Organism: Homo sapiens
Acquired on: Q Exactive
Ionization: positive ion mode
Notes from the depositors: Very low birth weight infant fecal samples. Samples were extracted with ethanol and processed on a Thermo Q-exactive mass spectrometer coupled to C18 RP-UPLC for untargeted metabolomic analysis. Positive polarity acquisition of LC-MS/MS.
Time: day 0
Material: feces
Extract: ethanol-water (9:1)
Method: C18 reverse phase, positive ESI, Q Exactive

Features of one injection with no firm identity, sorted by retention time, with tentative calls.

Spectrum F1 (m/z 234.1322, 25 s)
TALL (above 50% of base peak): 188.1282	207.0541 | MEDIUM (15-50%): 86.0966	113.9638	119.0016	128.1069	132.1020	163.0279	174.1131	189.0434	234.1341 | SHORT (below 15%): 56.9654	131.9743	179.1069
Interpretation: Ion C10H20NO5+, likely [M+H]+ of C10H19NO5; structure open.

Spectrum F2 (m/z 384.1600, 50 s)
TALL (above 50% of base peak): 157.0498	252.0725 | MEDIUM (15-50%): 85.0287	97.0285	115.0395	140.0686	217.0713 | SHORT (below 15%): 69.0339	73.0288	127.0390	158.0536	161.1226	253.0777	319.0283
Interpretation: By mass alone: 115.0395 C5H7O3+, 85.0287 C4H5O2+, 73.0288 C3H5O2+, 69.0339 C4H5O+.

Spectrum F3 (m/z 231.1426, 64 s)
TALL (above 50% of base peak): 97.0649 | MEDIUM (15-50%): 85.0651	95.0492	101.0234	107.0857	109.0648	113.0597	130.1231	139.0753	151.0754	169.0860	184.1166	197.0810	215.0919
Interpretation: Best ion formula, uncertain: C11H20NO4+. What was isolated is the M+1 isotope of that ion. (p = 0.71)
